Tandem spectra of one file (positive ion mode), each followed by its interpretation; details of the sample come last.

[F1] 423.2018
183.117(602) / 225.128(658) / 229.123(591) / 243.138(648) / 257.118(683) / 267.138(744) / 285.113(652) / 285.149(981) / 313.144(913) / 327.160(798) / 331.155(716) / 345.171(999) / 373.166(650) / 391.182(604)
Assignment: Ion C22H31O8+, likely [M+H]+ of C22H30O8; structure open. Elutes at 8.1 min.
Assigned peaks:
m/z 373.166 C21H25O6+
m/z 345.171 C20H25O5+
m/z 331.155 C19H23O5+
m/z 327.160 C20H23O4+
m/z 313.144 C19H21O4+
m/z 285.149 C18H21O3+
m/z 257.118 C16H17O3+
m/z 229.123 C15H17O2+
m/z 225.128 C16H17O+
m/z 183.117 C14H15+

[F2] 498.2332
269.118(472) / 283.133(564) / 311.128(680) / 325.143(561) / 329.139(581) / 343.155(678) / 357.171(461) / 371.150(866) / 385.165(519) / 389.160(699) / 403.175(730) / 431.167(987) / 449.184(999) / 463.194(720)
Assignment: Ion C24H36NO10+, likely [M+NH4]+ of C24H32O10; structure open. Elutes at 8.1 min.
Assigned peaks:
m/z 449.184 C23H29O9+
m/z 403.175 C22H27O7+
m/z 389.160 C21H25O7+
m/z 385.165 C22H25O6+
m/z 371.150 C21H23O6+
m/z 357.171 C21H25O5+
m/z 269.118 C17H17O3+

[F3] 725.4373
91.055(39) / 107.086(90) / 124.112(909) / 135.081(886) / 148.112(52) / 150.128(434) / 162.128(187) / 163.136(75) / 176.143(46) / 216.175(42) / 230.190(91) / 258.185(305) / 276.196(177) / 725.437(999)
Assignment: Small ions: 162.128 C11H16N+, 150.128 C10H16N+, 148.112 C10H14N+, 124.112 C8H14N+, 107.086 C8H11+. Tentative formulas, best first: C41H61N2O9+, score 0.48. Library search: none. Elutes at 8.2 min.

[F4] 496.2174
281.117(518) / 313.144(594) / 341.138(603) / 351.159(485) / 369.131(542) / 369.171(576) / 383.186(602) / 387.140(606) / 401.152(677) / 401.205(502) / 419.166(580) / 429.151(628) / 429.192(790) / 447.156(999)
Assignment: The ion is C24H34NO10+. Elutes at 8.2 min.

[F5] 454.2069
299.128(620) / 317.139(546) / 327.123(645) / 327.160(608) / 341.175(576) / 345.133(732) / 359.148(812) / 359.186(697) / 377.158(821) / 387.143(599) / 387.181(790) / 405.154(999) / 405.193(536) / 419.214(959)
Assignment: Ion C22H32NO9+, likely [M+NH4]+ of C22H28O9; structure open. Elutes at 8.2 min.

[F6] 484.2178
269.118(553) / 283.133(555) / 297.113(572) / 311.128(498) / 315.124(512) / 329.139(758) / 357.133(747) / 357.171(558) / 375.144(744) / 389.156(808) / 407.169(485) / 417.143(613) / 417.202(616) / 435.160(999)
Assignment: Tentative composition C23H34NO10+. This spectrum alone may not be enough to confirm it. Elutes at 8.2 min.
Assigned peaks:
m/z 417.202 C19H31NO9+•
m/z 375.144 C20H23O7+
m/z 357.171 C21H25O5+
m/z 357.133 C20H21O6+

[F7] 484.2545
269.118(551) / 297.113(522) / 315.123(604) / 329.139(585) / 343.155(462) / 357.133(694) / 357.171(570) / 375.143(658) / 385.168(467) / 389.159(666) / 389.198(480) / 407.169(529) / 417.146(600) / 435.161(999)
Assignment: The ion is C24H38NO9+. A better scan would help confirm this. Some main peaks are unassigned, so the spectrum may be mixed. Elutes at 8.2 min.

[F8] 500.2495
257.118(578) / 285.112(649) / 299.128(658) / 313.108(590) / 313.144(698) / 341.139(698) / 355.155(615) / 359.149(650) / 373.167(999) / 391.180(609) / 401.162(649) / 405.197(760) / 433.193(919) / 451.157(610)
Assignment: Tentative composition C24H38NO10+. Elutes at 8.2 min.

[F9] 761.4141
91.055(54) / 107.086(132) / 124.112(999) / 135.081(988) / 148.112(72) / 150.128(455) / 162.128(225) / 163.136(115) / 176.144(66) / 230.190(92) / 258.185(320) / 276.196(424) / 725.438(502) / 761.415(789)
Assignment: Neutral losses: HCl to 725.438. Small ions: 162.128 C11H16N+, 150.128 C10H16N+, 148.112 C10H14N+, 124.112 C8H14N+, 107.086 C8H11+, 91.055 C7H7+. No confident formula. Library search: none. Elutes at 8.2 min.

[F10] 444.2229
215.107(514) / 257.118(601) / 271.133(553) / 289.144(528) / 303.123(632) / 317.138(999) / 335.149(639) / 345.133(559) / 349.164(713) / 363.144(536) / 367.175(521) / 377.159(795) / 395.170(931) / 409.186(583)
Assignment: Ion C21H34NO9+, likely [M+NH4]+ of C21H30O9; structure open. Elutes at 8.3 min.

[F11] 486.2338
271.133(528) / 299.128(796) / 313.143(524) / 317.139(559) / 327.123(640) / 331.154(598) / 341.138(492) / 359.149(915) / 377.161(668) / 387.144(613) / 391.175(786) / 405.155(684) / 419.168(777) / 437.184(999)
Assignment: Ion C23H36NO10+, likely [M+NH4]+ of C23H32O10; structure open. Elutes at 8.3 min.

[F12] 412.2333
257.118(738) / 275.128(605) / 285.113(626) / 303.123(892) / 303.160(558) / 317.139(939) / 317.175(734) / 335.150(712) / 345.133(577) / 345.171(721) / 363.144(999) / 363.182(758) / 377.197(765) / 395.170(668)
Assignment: Ion C21H34NO7+, likely [M+NH4]+ of C21H30O7; structure open. Elutes at 8.4 min.
Assigned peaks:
m/z 377.197 C21H29O6+
m/z 363.182 C20H27O6+
m/z 345.171 C20H25O5+
m/z 335.150 C18H23O6+
m/z 317.175 C19H25O4+
m/z 317.139 C18H21O5+
m/z 303.160 C18H23O4+

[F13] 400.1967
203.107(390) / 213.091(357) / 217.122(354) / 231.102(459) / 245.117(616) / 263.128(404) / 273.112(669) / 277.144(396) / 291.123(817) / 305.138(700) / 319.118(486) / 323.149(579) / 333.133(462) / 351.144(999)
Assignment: Ion C19H30NO8+, likely [M+NH4]+ of C19H26O8; structure open. Elutes at 8.4 min.
Assigned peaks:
m/z 323.149 C17H23O6+
m/z 319.118 C17H19O6+
m/z 305.138 C17H21O5+
m/z 291.123 C16H19O5+
m/z 277.144 C16H21O4+
m/z 273.112 C16H17O4+
m/z 263.128 C15H19O4+
m/z 213.091 C14H13O2+
m/z 203.107 C13H15O2+

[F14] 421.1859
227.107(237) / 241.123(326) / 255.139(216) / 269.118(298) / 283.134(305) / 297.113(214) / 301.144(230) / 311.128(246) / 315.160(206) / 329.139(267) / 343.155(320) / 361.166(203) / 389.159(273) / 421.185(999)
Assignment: Ion C22H29O8+, likely [M+H]+ of C22H28O8; structure open. Elutes at 8.4 min.
Assigned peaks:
m/z 421.185 precursor
m/z 361.166 C20H25O6+
m/z 343.155 C20H23O5+
m/z 329.139 C19H21O5+
m/z 315.160 C19H23O4+
m/z 311.128 C19H19O4+
m/z 301.144 C18H21O4+
m/z 283.134 C18H19O3+
m/z 269.118 C17H17O3+
m/z 255.139 C17H19O2+
m/z 241.123 C16H17O2+
m/z 227.107 C15H15O2+

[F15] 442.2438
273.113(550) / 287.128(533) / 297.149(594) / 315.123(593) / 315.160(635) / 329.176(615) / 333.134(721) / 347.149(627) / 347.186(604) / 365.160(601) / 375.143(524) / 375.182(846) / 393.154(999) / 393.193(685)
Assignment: Ion C22H36NO8+, likely [M+NH4]+ of C22H32O8; structure open. Some main peaks are unassigned, so the spectrum may be mixed. Elutes at 8.5 min.

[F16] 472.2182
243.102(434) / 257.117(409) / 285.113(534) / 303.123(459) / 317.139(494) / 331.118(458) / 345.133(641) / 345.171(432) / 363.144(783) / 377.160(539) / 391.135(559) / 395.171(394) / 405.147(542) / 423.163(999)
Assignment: The ion is C22H34NO10+. Elutes at 8.5 min.
Assigned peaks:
m/z 395.171 C20H27O8+
m/z 377.160 C20H25O7+
m/z 363.144 C19H23O7+
m/z 345.171 C20H25O5+
m/z 345.133 C19H21O6+
m/z 257.117 C16H17O3+
m/z 243.102 C15H15O3+

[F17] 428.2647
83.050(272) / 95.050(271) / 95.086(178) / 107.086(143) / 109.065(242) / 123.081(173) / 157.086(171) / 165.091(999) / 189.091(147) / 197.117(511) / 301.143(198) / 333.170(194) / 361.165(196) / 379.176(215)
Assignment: Ion C22H38NO7+, likely [M+H]+ of C22H37NO7; structure open. Elutes at 8.5 min.
Assigned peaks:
m/z 333.170 C19H25O5+
m/z 197.117 C11H17O3+
m/z 189.091 C12H13O2+
m/z 165.091 C10H13O2+
m/z 157.086 C8H13O3+
m/z 123.081 C8H11O+
m/z 109.065 C7H9O+
m/z 107.086 C8H11+
m/z 95.086 C7H11+
m/z 95.050 C6H7O+
m/z 83.050 C5H7O+

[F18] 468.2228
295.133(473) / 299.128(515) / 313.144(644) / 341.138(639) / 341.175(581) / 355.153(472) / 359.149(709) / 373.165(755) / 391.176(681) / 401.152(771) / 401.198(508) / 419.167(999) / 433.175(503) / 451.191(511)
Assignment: The ion is C23H34NO9+. Elutes at 8.5 min.

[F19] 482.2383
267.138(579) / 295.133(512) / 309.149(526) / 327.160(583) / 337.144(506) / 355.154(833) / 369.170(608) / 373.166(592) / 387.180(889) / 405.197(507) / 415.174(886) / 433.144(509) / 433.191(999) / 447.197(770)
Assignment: Ion C24H36NO9+, likely [M+NH4]+ of C24H32O9; structure open. Elutes at 8.5 min.

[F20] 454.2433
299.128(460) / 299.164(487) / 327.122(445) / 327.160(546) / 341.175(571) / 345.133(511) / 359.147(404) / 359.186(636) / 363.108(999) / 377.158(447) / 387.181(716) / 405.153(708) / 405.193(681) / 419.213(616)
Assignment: The ion is C23H36NO8+. A better scan would help confirm this. Some main peaks are unassigned, so the spectrum may be mixed. Elutes at 8.6 min.

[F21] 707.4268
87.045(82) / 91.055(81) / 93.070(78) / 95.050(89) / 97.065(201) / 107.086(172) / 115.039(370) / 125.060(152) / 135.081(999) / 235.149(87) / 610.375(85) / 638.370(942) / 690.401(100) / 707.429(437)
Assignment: Neutral losses: NH3 to 690.401. Tentative formulas, best first: C41H59N2O8+, score 0.60. If right, neutral C41H58N2O8, [M+H]+. Under C41H59N2O8+: assigned ions: 690.401 C41H56NO8+, 638.370 C37H52NO8+, 610.375 C36H52NO7+, 235.149 C18H19+, 135.081 C9H11O+, 125.060 C7H9O2+, 115.039 C5H7O3+, 107.086 C8H11+, 97.065 C6H9O+, 95.050 C6H7O+, 93.070 C7H9+, 91.055 C7H7+, 87.045 C4H7O2+. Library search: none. Elutes at 8.6 min.

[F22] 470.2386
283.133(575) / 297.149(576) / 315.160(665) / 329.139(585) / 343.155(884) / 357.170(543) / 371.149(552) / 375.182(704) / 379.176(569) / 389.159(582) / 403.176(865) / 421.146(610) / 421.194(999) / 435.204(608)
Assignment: Ion C23H36NO9+, likely [M+NH4]+ of C23H32O9; structure open. Elutes at 8.6 min.

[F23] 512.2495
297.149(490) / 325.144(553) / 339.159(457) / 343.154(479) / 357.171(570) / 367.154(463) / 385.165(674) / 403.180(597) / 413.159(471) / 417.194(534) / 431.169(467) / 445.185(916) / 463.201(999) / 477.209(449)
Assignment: Ion C25H38NO10+, likely [M+NH4]+ of C25H34O10; structure open. Elutes at 8.6 min.

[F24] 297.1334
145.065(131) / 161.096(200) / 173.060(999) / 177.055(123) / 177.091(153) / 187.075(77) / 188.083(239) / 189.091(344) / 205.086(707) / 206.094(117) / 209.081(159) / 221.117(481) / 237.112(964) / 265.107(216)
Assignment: Ion C15H21O6+, likely [M+H]+ of C15H20O6; structure open. Elutes at 8.7 min.
Assigned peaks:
m/z 237.112 C13H17O4+
m/z 221.117 C13H17O3+
m/z 209.081 C11H13O4+
m/z 206.094 C12H14O3+•
m/z 205.086 C12H13O3+
m/z 189.091 C12H13O2+
m/z 188.083 C12H12O2+•
m/z 187.075 C12H11O2+
m/z 177.091 C11H13O2+
m/z 177.055 C10H9O3+
m/z 161.096 C11H13O+
m/z 145.065 C10H9O+

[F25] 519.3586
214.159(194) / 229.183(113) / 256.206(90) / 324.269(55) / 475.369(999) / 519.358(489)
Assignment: Ion C33H47N2O3+, likely [M+H]+ of C33H46N2O3; structure open. Elutes at 8.7 min.
Assigned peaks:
m/z 519.358 precursor
m/z 475.369 C32H47N2O+
m/z 324.269 C23H34N+
m/z 256.206 C18H26N+
m/z 229.183 C16H23N+•
m/z 214.159 C15H20N+

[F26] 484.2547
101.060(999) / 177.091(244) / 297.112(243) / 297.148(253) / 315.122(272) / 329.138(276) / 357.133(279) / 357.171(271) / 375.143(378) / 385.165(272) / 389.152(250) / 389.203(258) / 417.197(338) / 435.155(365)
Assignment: The ion is C24H38NO9+. A better scan would help confirm this. Some main peaks are unassigned, so the spectrum may be mixed. Elutes at 8.8 min.

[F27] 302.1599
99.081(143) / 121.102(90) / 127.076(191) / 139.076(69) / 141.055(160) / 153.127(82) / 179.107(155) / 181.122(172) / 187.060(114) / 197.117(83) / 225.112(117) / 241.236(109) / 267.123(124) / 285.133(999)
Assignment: Ion C14H24NO6+, likely [M+NH4]+ of C14H20O6; structure open. Elutes at 8.9 min.

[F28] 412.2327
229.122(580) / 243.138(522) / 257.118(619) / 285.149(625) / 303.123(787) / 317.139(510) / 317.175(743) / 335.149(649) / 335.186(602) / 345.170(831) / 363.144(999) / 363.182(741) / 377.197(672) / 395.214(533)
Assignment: Ion C21H34NO7+, likely [M+NH4]+ of C21H30O7; structure open. Elutes at 8.9 min.
Assigned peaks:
m/z 377.197 C21H29O6+
m/z 363.182 C20H27O6+
m/z 345.170 C20H25O5+
m/z 335.186 C19H27O5+
m/z 335.149 C18H23O6+
m/z 317.175 C19H25O4+
m/z 317.139 C18H21O5+
m/z 285.149 C18H21O3+

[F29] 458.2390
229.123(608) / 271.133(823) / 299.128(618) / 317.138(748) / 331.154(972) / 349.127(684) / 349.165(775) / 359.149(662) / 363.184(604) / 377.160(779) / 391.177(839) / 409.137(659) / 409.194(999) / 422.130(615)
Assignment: Probably not a sample metabolite as such: calcium adduct ion, CaC17H39N4O6Na+. Elutes at 8.9 min.

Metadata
Source given for the study: environmental samples
Instrument: Q Exactive
Preparation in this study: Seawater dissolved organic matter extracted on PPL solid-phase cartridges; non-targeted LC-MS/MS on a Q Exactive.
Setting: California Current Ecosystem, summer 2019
Extract: PPL solid-phase extraction
Material: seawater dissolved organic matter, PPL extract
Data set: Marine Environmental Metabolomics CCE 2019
